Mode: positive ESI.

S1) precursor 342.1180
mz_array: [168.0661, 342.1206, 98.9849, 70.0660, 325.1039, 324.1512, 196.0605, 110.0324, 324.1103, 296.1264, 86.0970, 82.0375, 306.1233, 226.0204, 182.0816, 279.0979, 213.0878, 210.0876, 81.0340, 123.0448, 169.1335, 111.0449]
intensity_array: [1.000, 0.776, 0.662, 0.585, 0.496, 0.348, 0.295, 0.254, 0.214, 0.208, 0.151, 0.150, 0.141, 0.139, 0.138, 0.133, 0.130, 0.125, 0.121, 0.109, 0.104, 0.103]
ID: Neutral losses: H2O to 324.1103, C6H10O4 to 196.0605. Fragments with one fitting formula: 168.0661 C8H10NO3+, 123.0448 C7H7O2+, 111.0449 C6H7O2+, 86.0970 C5H12N+, 81.0340 C5H5O+, 70.0660 C4H8N+. Often a marker: 86.0970 (leucine or isoleucine immonium), 70.0660 (proline immonium); isomers are possible. It comes off at 214 s.

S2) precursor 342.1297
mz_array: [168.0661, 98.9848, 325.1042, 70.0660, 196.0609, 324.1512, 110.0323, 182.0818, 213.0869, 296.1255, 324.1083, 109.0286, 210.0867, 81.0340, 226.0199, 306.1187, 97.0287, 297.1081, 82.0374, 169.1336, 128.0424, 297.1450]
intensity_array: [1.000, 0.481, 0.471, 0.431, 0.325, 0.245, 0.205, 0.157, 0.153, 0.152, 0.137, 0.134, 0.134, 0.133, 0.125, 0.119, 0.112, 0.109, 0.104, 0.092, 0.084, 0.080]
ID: Likely formula C14H19N3O7 ([M+H]+, ion C14H20N3O7+). It comes off at 216 s.
Assigned peaks: 70.0660: C4H8N+ | 81.0340: C5H5O+ | 97.0287: C5H5O2+ | 109.0286: C6H5O2+ | 168.0661: C8H10NO3+ | 169.1336: C9H17N2O+ | 182.0818: C9H12NO3+ | 196.0609: C9H10NO4+ | 296.1255: C13H18N3O5+ | 325.1042: C14H17N2O7+

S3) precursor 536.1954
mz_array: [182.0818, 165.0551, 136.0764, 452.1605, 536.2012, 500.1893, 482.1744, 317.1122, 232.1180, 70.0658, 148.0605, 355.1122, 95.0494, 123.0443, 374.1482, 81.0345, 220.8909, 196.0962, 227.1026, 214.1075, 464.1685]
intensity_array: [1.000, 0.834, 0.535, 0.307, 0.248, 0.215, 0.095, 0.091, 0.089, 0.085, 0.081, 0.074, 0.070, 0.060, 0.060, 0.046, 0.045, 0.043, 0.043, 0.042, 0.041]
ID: Fragments with one fitting formula: 136.0764 C8H10NO+, 123.0443 C7H7O2+, 95.0494 C6H7O+, 70.0658 C4H8N+. Often a marker: 136.0764 (tyrosine immonium); isomers are possible. It comes off at 216 s.

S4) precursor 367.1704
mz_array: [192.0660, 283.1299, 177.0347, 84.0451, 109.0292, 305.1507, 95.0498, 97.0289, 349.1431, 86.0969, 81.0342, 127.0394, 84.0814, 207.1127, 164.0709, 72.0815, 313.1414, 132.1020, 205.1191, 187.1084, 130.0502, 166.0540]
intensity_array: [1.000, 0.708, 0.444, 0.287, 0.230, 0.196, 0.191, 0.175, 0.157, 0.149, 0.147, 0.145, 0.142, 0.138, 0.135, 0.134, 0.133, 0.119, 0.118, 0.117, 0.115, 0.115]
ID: Neutral losses: 3 H2O to 313.1414, C6H10O5 to 205.1191, C6H12O6 to 187.1084. Fragments with one fitting formula: 130.0502 C5H8NO3+, 127.0394 C6H7O3+, 109.0292 C6H5O2+, 97.0289 C5H5O2+, 95.0498 C6H7O+, 86.0969 C5H12N+, 84.0814 C5H10N+, 84.0451 C4H6NO+, 81.0342 C5H5O+, 72.0815 C4H10N+. Often a marker: 84.0451 (glutamate or glutamine fragment); isomers are possible. It comes off at 216 s.

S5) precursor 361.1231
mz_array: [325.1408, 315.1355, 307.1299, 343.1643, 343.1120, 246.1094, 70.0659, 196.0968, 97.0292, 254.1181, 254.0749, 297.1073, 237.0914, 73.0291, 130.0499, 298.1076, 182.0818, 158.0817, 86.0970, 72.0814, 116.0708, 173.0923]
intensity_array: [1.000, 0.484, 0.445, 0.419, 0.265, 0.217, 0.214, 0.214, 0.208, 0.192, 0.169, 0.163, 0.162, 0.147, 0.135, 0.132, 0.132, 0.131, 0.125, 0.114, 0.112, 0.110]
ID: Best ion formula, uncertain: C14H21N2O9+. A better scan would help confirm this. It comes off at 215 s.

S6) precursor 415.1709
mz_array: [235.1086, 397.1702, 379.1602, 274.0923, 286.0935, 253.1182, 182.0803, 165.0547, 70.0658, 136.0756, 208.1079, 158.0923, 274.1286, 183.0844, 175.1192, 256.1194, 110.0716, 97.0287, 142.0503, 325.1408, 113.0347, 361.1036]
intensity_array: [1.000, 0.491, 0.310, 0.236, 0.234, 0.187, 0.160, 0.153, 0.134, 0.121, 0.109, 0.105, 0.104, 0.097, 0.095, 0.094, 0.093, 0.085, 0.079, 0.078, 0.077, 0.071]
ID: Neutral losses: C6H12O6 to 235.1086. Fragments with one fitting formula: 142.0503 C6H8NO3+, 113.0347 C4H5N2O2+, 110.0716 C5H8N3+, 97.0287 C5H5O2+, 70.0658 C4H8N+. It comes off at 215 s.

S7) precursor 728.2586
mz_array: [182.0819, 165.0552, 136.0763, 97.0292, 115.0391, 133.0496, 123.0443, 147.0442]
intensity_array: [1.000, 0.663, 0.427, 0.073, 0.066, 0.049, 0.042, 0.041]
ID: Ranked ion formulas (unconfirmed): C29H46NO20+, score 0.54. Under C29H46NO20+: peaks explained: 182.0819 C9H12NO3+, 165.0552 C9H9O3+, 147.0442 C9H7O2+, 133.0496 C5H9O4+, 123.0443 C7H7O2+, 115.0391 C5H7O3+, 97.0292 C5H5O2+. It comes off at 215 s.

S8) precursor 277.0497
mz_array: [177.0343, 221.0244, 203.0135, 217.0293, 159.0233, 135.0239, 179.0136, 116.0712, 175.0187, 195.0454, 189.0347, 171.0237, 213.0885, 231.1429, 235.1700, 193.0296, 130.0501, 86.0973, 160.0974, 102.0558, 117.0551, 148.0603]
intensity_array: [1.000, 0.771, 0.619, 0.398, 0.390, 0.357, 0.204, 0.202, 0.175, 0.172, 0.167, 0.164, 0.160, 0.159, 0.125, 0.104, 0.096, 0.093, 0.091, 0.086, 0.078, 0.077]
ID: Likely metal adduct ion. It comes off at 215 s.

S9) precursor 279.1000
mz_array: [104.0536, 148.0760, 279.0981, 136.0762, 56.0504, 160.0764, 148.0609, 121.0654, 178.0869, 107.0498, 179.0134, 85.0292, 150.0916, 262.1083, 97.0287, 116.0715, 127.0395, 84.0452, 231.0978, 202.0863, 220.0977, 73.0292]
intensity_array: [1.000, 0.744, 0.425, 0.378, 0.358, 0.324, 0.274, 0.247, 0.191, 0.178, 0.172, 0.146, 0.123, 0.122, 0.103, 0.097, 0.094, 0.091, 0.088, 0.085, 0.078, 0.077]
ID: Ranked ion formulas (unconfirmed): C10H19N2O5S+, score 0.46. Fragments with one fitting formula: 150.0916 C9H12NO+, 136.0762 C8H10NO+, 127.0395 C6H7O3+, 121.0654 C8H9O+, 116.0715 C5H10NO2+, 107.0498 C7H7O+, 97.0287 C5H5O2+, 85.0292 C4H5O2+, 84.0452 C4H6NO+, 73.0292 C3H5O2+. Often a marker: 136.0762 (tyrosine immonium); isomers are possible. It comes off at 215 s.

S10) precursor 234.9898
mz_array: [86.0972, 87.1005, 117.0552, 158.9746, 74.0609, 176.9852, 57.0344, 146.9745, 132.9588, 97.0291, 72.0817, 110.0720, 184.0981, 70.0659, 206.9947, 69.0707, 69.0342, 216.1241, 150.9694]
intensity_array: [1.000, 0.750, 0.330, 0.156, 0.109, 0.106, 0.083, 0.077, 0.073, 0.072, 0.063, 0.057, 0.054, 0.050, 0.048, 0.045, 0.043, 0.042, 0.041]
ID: Fragments with one fitting formula: 97.0291 C5H5O2+. It comes off at 216 s.

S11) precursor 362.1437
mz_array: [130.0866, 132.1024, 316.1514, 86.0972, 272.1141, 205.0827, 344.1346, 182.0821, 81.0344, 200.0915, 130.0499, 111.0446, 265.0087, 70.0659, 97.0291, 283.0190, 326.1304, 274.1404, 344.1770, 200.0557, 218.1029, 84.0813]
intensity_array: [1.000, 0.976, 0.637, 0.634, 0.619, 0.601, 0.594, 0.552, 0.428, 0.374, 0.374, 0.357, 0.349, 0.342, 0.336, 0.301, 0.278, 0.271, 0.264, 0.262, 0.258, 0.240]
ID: Neutral losses: H2O to 344.1346, C6H10O5 to 200.0915, C6H12O6 to 182.0821. Fragments with one fitting formula: 132.1024 C6H14NO2+, 130.0866 C6H12NO2+, 130.0499 C5H8NO3+, 111.0446 C6H7O2+, 97.0291 C5H5O2+, 86.0972 C5H12N+, 84.0813 C5H10N+, 81.0344 C5H5O+, 70.0659 C4H8N+. Often a marker: 86.0972 (leucine or isoleucine immonium), 84.0813 (lysine or pipecolate immonium), 70.0659 (proline immonium); isomers are possible. It comes off at 215 s.

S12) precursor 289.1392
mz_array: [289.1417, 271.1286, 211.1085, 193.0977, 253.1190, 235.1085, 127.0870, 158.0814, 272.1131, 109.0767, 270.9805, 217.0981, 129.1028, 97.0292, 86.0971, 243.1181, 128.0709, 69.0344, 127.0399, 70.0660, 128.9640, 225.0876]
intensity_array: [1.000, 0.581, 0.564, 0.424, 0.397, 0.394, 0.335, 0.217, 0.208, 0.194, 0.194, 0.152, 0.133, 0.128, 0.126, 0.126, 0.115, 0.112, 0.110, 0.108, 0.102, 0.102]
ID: Ion formula C12H21N2O6+; adduct and structure open. It comes off at 215 s.
Assigned peaks: 69.0344: C4H5O+ | 70.0660: C4H8N+ | 86.0971: C5H12N+ | 97.0292: C5H5O2+ | 109.0767: C6H9N2+ | 127.0399: C6H7O3+ | 127.0870: C6H11N2O+ | 128.0709: C6H10NO2+ | 129.1028: C6H13N2O+ | 158.0814: C7H12NO3+ | 193.0977: C10H13N2O2+ | 211.1085: C10H15N2O3+ | 217.0981: C12H13N2O2+ | 225.0876: C10H13N2O4+ | 235.1085: C12H15N2O3+ | 253.1190: C12H17N2O4+ | 272.1131: C12H18NO6+ | 289.1417: C12H21N2O6+ precursor

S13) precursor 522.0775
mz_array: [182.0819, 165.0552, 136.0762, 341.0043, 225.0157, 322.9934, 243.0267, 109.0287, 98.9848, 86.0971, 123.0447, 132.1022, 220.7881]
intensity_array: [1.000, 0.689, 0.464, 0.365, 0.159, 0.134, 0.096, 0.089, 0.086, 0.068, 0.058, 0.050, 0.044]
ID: Ranked ion formulas (unconfirmed): C24H16N3O11+, score 0.42. Fragments with one fitting formula: 136.0762 C8H10NO+, 123.0447 C7H7O2+, 109.0287 C6H5O2+, 86.0971 C5H12N+. Often a marker: 136.0762 (tyrosine immonium); isomers are possible. It comes off at 215 s.

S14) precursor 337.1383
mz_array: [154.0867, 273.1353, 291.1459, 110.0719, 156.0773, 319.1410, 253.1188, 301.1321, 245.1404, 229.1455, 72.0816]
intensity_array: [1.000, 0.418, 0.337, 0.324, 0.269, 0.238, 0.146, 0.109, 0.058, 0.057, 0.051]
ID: Fragments with one fitting formula: 156.0773 C6H10N3O2+, 154.0867 C8H12NO2+, 110.0719 C5H8N3+, 72.0816 C4H10N+. Often a marker: 110.0719 (histidine immonium); isomers are possible. It comes off at 216 s.

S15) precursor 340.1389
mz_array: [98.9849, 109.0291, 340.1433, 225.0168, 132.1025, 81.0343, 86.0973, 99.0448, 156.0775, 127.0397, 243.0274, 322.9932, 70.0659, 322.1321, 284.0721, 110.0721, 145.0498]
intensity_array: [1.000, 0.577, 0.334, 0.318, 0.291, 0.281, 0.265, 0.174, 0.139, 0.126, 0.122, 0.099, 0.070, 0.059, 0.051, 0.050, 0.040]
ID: Fragments with one fitting formula: 156.0775 C6H10N3O2+, 132.1025 C6H14NO2+, 127.0397 C6H7O3+, 109.0291 C6H5O2+, 99.0448 C5H7O2+, 86.0973 C5H12N+, 81.0343 C5H5O+, 70.0659 C4H8N+. Often a marker: 86.0973 (leucine or isoleucine immonium); isomers are possible. It comes off at 216 s.

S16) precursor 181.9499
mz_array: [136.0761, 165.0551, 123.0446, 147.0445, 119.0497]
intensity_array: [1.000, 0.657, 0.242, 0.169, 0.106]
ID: No confident match or formula. It comes off at 215 s.

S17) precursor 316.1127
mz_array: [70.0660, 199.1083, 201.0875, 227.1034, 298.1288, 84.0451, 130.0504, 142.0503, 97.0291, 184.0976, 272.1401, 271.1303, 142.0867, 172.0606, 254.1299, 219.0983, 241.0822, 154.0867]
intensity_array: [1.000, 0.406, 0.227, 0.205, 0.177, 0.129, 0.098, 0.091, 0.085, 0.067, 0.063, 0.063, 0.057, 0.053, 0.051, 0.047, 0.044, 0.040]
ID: Fragments with one fitting formula: 142.0867 C7H12NO2+, 142.0503 C6H8NO3+, 130.0504 C5H8NO3+, 97.0291 C5H5O2+, 84.0451 C4H6NO+, 70.0660 C4H8N+. Often a marker: 70.0660 (proline immonium); isomers are possible. It comes off at 216 s.

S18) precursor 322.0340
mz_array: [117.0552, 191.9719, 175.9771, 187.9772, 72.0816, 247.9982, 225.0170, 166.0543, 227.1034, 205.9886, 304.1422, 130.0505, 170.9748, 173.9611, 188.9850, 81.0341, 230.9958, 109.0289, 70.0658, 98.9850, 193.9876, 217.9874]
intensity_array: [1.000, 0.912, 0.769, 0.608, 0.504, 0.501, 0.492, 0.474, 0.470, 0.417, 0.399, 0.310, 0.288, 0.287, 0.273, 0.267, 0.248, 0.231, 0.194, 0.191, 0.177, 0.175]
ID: Ranked ion formulas (unconfirmed): C9H12N3O8S+, score 0.77. If right, neutral C9H11N3O8S, [M+H]+. Under C9H12N3O8S+: assigned ions: 247.9982 C6H6N3O6S+, 217.9874 C5H4N3O5S+, 193.9876 C3H4N3O5S+, 191.9719 C3H2N3O5S+, 187.9772 C4H2N3O4S+, 175.9771 C3H2N3O4S+, 173.9611 C3N3O4S+, 130.0505 C5H8NO3+, 117.0552 C5H9O3+, 109.0289 C6H5O2+, 81.0341 C5H5O+, 70.0658 C4H8N+. Neutral losses: C6H10O4 to 175.9771. It comes off at 214 s.

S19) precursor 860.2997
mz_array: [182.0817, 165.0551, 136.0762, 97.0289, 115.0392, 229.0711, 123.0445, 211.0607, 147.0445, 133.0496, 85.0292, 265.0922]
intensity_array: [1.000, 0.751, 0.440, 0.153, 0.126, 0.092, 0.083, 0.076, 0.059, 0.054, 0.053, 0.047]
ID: Fragments with one fitting formula: 136.0762 C8H10NO+, 123.0445 C7H7O2+, 115.0392 C5H7O3+, 97.0289 C5H5O2+, 85.0292 C4H5O2+. Often a marker: 136.0762 (tyrosine immonium); isomers are possible. It comes off at 216 s.

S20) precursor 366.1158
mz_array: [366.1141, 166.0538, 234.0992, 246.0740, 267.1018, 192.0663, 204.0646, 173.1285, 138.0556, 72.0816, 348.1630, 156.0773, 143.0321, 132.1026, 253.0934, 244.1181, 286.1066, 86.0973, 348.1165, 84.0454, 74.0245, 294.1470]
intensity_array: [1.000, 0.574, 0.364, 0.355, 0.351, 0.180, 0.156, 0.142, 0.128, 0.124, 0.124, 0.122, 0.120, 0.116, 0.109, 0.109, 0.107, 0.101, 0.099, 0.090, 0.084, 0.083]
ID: Ranked ion formulas (unconfirmed): C13H16N7O6+, score 0.12. Neutral losses: C6H10O5 to 204.0646. Fragments with one fitting formula: 156.0773 C6H10N3O2+, 138.0556 C7H8NO2+, 132.1026 C6H14NO2+, 86.0973 C5H12N+, 84.0454 C4H6NO+, 74.0245 C2H4NO2+, 72.0816 C4H10N+. Often a marker: 86.0973 (leucine or isoleucine immonium), 84.0454 (glutamate or glutamine fragment); isomers are possible. It comes off at 214 s.

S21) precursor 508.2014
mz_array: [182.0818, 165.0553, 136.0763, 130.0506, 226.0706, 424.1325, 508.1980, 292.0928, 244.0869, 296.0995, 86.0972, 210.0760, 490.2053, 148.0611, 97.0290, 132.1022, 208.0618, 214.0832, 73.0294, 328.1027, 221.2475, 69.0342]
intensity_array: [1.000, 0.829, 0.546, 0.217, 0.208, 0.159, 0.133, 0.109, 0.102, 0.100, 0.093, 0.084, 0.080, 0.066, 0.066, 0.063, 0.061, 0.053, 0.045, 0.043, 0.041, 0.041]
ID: Fragments with one fitting formula: 148.0611 C5H10NO4+, 136.0763 C8H10NO+, 132.1022 C6H14NO2+, 130.0506 C5H8NO3+, 97.0290 C5H5O2+, 86.0972 C5H12N+. Often a marker: 136.0763 (tyrosine immonium); isomers are possible. It comes off at 216 s.

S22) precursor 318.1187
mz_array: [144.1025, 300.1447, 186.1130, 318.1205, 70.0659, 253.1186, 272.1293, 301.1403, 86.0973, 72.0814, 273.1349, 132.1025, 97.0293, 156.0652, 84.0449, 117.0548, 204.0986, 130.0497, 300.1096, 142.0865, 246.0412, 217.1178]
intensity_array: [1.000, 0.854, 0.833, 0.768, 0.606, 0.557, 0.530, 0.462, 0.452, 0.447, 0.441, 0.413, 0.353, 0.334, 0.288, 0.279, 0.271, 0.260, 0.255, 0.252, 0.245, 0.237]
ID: Best ion formula, uncertain: C13H20NO8+. Another ion of the same compound would help confirm this. It comes off at 217 s.
Assigned peaks: 70.0659: C4H8N+ | 72.0814: C4H10N+ | 84.0449: C4H6NO+ | 86.0973: C5H12N+ | 97.0293: C5H5O2+ | 117.0548: C5H9O3+ | 130.0497: C5H8NO3+ | 132.1025: C6H14NO2+ | 142.0865: C7H12NO2+ | 144.1025: C7H14NO2+ | 186.1130: C9H16NO3+ | 300.1096: C13H18NO7+ | 318.1205: C13H20NO8+ precursor

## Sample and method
Source given for the study: cereal vinegar sediment (food)
Mass spectrometer: Q Exactive HF-X
Sample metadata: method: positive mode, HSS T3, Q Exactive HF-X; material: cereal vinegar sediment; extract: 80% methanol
Project: LC-MS raw data for cereal vinegar sediments
Tags: cereal vinegar sediment, LC-MS
